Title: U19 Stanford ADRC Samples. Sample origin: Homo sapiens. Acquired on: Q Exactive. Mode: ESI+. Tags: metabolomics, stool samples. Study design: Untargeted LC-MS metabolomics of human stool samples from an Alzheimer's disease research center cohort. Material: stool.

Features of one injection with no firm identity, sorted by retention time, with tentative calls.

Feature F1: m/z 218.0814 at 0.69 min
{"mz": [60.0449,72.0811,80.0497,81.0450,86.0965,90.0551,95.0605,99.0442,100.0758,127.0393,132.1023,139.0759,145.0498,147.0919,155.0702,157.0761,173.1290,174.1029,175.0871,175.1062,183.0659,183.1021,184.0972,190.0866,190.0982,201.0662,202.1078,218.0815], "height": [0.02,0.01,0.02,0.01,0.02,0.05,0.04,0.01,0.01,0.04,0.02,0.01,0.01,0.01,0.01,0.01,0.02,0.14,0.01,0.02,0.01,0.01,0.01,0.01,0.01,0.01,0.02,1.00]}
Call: By mass alone: 157.0761 C10H9N2+, 139.0759 C8H11O2+, 99.0442 C5H7O2+, 95.0605 C5H7N2+, 81.0450 C4H5N2+, 80.0497 C5H6N+, 60.0449 C2H6NO+.

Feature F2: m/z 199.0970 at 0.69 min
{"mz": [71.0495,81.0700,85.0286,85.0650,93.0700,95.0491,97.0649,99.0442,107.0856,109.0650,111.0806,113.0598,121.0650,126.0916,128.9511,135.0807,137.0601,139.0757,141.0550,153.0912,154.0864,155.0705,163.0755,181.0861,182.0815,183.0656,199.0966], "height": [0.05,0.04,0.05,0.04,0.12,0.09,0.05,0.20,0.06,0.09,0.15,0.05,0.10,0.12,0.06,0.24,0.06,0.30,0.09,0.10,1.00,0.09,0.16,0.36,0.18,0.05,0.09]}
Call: Ion formula C10H15O4+; adduct and structure open.
Assigned peaks: 71.0495: C4H7O+; 81.0700: C6H9+; 85.0286: C4H5O2+; 85.0650: C5H9O+; 93.0700: C7H9+; 95.0491: C6H7O+; 97.0649: C6H9O+; 99.0442: C5H7O2+; 107.0856: C8H11+ (loss of C2H4O4); 109.0650: C7H9O+ (loss of C3H6O3); 111.0806: C7H11O+ (loss of C3H4O3); 113.0598: C6H9O2+ (loss of C4H6O2); 121.0650: C8H9O+ (loss of C2H6O3); 135.0807: C9H11O+ (loss of CH2O2 + H2O); 137.0601: C8H9O2+ (loss of C2H6O2); 139.0757: C8H11O2+ (loss of C2H4O2); 141.0550: C7H9O3+ (loss of C3H6O); 153.0912: C9H13O2+ (loss of CH2O2); 155.0705: C8H11O3+ (loss of C2H4O); 163.0755: C10H11O2+ (loss of 2 H2O); 181.0861: C10H13O3+ (loss of H2O); 183.0656: C9H11O4+ (loss of CH4); 199.0966: C10H15O4+ (precursor)

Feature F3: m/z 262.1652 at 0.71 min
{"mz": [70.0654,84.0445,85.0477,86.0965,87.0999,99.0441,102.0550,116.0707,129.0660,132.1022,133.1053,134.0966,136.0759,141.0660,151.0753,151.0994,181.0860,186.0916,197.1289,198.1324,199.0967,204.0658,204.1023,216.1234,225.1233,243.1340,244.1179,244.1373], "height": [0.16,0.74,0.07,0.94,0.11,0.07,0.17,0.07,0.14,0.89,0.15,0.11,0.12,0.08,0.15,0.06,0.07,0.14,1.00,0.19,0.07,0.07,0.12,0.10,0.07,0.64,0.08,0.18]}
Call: Ion C12H24NO5+, likely [M+H]+ of C12H23NO5; structure open. This scan alone may not settle the call.
Assigned peaks: 70.0654: C4H8N+; 84.0445: C4H6NO+; 86.0965: C5H12N+; 99.0441: C5H7O2+; 102.0550: C4H8NO2+; 116.0707: C5H10NO2+; 132.1022: C6H14NO2+; 134.0966: C9H12N+; 136.0759: C8H10NO+; 151.0753: C9H11O2+; 181.0860: C10H13O3+ (loss of C2H11NO2); 199.0967: C10H15O4+ (loss of C2H9NO); 216.1234: C10H18NO4+ (loss of C2H6O)

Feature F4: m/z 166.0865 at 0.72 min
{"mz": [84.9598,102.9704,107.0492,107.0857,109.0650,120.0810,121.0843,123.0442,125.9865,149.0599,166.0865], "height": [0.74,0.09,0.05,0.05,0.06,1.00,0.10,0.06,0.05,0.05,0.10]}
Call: [M+H]+ of C9H11NO2, probably Phenylalanine, NC(Cc1ccccc1)C(=O)O.
Possible structures for C9H11NO2 [M+H]+ (probability): Phenylalanine, NC(Cc1ccccc1)C(=O)O, p=0.83; none of these, p=0.17
Assigned peaks: 107.0492: C7H7O+ (loss of C2H5NO); 107.0857: C8H11+ (loss of CHNO2); 109.0650: C7H9O+ (loss of C2H3NO); 120.0810: C8H10N+ phenylalanine immonium; 123.0442: C7H7O2+ (loss of C2H5N); 149.0599: C9H9O2+ (loss of NH3); 166.0865: C9H12NO2+ (precursor)

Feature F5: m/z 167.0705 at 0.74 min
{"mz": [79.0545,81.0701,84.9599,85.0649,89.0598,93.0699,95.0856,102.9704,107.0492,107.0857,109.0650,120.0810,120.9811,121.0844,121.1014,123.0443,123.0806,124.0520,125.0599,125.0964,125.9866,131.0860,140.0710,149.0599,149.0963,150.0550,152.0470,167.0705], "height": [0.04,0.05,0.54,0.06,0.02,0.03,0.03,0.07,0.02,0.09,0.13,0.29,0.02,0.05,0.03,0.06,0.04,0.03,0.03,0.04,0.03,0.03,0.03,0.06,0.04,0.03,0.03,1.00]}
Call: Precursor loses H2O to 149.0599. By mass alone: 125.0599 C7H9O2+, 123.0806 C8H11O+, 123.0443 C7H7O2+, 109.0650 C7H9O+, 107.0857 C8H11+, 95.0856 C7H11+, 93.0699 C7H9+, 85.0649 C5H9O+, 81.0701 C6H9+, 79.0545 C6H7+.

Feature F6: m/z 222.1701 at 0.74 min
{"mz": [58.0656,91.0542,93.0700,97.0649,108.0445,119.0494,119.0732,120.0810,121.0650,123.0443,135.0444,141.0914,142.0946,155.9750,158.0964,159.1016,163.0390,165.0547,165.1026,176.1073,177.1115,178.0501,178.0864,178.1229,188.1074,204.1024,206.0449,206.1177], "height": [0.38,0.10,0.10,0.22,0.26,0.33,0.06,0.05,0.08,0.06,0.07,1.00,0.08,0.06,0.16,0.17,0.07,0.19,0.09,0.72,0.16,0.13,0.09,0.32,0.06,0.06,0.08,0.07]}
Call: Best ion formula, uncertain: C10H24NO4+.

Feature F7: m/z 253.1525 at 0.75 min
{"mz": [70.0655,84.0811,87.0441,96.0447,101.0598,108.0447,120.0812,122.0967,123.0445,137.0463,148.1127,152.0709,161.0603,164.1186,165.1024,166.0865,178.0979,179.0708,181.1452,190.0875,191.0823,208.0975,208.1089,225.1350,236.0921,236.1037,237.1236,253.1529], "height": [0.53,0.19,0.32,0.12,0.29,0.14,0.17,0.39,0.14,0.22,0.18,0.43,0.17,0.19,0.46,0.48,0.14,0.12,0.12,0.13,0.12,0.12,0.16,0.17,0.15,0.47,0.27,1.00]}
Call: Ion C11H22N2NaO3+, likely [M+Na]+ of C11H22N2O3; structure open. This scan alone may not settle the call.
Assigned peaks: 70.0655: C4H8N+; 84.0811: C5H10N+; 87.0441: C4H7O2+; 96.0447: C5H6NO+; 101.0598: C5H9O2+; 108.0447: C6H6NO+; 120.0812: C8H10N+; 122.0967: C8H12N+; 123.0445: C7H7O2+; 148.1127: C10H14N+; 152.0709: C8H10NO2+; 165.1024: C9H13N2O+ (loss of C2H9NaO2); 166.0865: C9H12NO2+ (loss of C2H10NNaO); 253.1529: C11H22N2NaO3+ (precursor)

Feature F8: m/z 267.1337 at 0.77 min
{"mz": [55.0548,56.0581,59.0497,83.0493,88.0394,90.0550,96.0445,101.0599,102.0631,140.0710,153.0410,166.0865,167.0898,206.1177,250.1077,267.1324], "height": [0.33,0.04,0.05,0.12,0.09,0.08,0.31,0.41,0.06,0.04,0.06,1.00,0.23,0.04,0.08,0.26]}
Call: Best ion formula, uncertain: C13H19N2O4+. Class: Carboxylic acids and derivatives. This scan alone may not settle the call.
Assigned peaks: 55.0548: C4H7+; 59.0497: C3H7O+; 83.0493: C5H7O+; 88.0394: C3H6NO2+; 90.0550: C3H8NO2+; 96.0445: C5H6NO+; 101.0599: C5H9O2+; 140.0710: C7H10NO2+; 166.0865: C9H12NO2+; 206.1177: C12H16NO2+ (loss of CH3NO2); 250.1077: C13H16NO4+ (loss of NH3); 267.1324: C13H19N2O4+ (precursor)
